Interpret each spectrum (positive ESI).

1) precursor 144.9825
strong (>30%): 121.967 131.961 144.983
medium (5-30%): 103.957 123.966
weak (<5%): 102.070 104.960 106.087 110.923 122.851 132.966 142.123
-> Likely inorganic or metal-containing ion. Confidence 0.80. RT = 9.7 min

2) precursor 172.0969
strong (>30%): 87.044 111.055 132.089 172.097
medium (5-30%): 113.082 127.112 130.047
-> Tentative composition C8H14NO3+. This scan alone may not settle the call. RT = 9.3 min

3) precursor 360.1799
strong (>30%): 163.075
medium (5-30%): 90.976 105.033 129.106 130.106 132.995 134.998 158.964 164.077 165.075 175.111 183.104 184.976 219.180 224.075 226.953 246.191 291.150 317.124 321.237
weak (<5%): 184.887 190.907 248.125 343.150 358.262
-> The ion is C20H26NO5+. This scan alone may not settle the call. Confidence 0.94. RT = 9.7 min.
Fragment ions: 175.111 C12H15O+ | 165.075 C6H13O5+ | 163.075 C10H11O2+ | 105.033 C7H5O+

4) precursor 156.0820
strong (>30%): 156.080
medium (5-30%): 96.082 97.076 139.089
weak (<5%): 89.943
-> Tentative composition C11H10N+. This scan alone may not settle the call. RT = 9.6 min

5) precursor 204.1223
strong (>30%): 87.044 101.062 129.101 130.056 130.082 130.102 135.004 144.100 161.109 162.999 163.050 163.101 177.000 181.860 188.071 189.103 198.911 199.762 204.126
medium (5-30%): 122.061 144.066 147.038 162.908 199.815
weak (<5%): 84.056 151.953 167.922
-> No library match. No confident formula. Neutral losses: C2H4O2 to 144.100. Low-mass fragments fit 87.044 C4H7O2+. RT = 9.4 min

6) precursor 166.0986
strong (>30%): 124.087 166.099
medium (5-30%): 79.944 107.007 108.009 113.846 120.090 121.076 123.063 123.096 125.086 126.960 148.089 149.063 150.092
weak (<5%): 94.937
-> C8H12N3O+; most likely C8H11N3O as [M+H]+. No structure assigned. This scan alone may not settle the call. Confidence 0.89. RT = 9.3 min.
Fragment ions: 166.099 C8H12N3O+ (precursor) | 124.087 C6H10N3+ loss of C2H2O | 121.076 C7H9N2+ loss of CH3NO

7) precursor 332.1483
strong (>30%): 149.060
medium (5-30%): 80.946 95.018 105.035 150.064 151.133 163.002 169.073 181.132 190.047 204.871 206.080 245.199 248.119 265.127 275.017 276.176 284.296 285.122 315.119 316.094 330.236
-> Tentative composition C18H22NO5+. This scan alone may not settle the call. RT = 9.5 min

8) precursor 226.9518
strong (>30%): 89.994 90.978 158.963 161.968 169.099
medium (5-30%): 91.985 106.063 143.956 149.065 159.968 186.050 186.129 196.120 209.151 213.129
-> Likely inorganic or metal-containing ion. This scan alone may not settle the call. Confidence 0.76. RT = 9.5 min

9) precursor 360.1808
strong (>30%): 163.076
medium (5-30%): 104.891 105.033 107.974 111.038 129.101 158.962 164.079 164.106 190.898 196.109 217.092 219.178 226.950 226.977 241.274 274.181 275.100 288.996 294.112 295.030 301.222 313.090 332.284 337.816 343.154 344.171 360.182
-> Tentative composition C20H26NO5+. RT = 9.7 min

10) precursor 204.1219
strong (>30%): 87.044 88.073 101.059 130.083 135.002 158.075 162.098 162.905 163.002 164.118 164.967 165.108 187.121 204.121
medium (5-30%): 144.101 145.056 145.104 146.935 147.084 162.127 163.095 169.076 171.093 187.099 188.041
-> Tentative composition C9H18NO4+. This scan alone may not settle the call. RT = 9.6 min

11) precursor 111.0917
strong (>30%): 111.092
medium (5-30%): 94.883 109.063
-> Tentative composition C6H11N2+. This scan alone may not settle the call. RT = 9.3 min

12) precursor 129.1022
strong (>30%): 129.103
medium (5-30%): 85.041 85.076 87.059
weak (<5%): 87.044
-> C6H13N2O+; most likely C6H12N2O as [M+H]+. No structure assigned. Confidence 0.89. RT = 9.7 min.
Candidates for C6H12N2O [M+H]+, with the chance of each: C=CCNNCC1CO1 (in silico) 7% | 2-methyl-3-propan-2-yl-2H-1,3,4-oxadiazole, CC(C)N1N=COC1C 4% | none of these 89%
Fragment ions: 129.103 C6H13N2O+ (precursor) | 85.076 C4H9N2+ loss of C2H4O | 85.041 C3H5N2O+ loss of C3H8

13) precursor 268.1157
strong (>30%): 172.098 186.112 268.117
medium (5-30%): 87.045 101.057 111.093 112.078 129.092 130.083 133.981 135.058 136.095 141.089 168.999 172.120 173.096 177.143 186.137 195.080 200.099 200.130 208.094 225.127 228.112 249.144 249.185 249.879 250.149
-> C11H19NNaO5+; most likely C11H19NO5 as [M+Na]+. No structure assigned. Likely class: Carboxylic acids and derivatives. This scan alone may not settle the call. Confidence 0.89. RT = 9.7 min.
Candidates for C11H19NO5 [M+Na]+, with the chance of each: CCC(=O)OCCN(CCOC(C)=O)C(C)=O (in silico) 9% | 2-[formyl(2-propanoyloxyethyl)amino]ethyl propanoate, CCC(=O)OCCN(C=O)CCOC(=O)CC 8% | none of these 83%
Fragment ions: 268.117 C11H19NNaO5+ (precursor) | 208.094 C9H15NNaO3+ loss of C2H4O2 | 200.130 C10H18NO3+ loss of CHNaO2 | 172.098 C8H14NO3+ loss of C3H5NaO2 | 141.089 C6H14NaO2+ | 129.092 C7H13O2+ | 87.045 C4H7O2+

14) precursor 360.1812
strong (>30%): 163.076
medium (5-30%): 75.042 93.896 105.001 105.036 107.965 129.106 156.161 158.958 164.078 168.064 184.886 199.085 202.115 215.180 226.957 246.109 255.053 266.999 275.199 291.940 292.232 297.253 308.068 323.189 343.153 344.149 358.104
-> Tentative composition C20H26NO5+. Confidence 0.58. RT = 9.6 min.
Fragment ions: 344.149 C19H22NO5+ loss of CH4 | 343.153 C20H23O5+ loss of NH3 | 215.180 C16H23+ | 168.064 C8H10NO3+ | 163.076 C10H11O2+

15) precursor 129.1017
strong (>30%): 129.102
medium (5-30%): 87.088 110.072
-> The ion is C6H13N2O+. This scan alone may not settle the call. RT = 9.8 min

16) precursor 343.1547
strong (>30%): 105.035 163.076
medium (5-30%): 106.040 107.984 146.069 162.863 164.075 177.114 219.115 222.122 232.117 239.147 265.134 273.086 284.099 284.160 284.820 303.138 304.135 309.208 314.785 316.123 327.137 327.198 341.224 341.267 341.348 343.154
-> [M+H]+ of C20H22O5; a weak lead is Di(propylene glycol) dibenzoate, CC(COCC(C)OC(=O)c1ccccc1)OC(=O)c1ccccc1 or something close to it. RT = 9.4 min

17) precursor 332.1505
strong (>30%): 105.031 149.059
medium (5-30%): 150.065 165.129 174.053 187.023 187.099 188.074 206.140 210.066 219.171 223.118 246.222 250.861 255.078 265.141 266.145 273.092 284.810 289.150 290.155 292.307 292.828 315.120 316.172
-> Tentative composition C18H22NO5+. Much of the strong signal is not assigned to this ion. RT = 9.6 min

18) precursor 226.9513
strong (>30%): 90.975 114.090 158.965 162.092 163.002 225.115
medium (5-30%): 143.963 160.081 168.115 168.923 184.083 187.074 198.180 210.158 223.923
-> Likely inorganic or metal-containing ion. This scan alone may not settle the call. Confidence 0.78. RT = 9.5 min

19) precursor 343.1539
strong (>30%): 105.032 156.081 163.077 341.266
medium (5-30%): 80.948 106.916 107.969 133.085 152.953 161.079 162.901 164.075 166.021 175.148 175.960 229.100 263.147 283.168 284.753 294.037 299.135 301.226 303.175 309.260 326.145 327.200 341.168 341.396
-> Tentative composition C20H23O5+. Much of the strong signal is not assigned to this ion. RT = 9.3 min

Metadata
Source: Homo sapiens
Mass spectrometer: maXis (Bruker Daltonics maXis series)
Preparation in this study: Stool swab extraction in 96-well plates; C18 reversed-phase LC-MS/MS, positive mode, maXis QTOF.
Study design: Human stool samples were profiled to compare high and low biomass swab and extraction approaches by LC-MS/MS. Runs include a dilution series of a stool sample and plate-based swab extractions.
Sample metadata: material: human stool
Title: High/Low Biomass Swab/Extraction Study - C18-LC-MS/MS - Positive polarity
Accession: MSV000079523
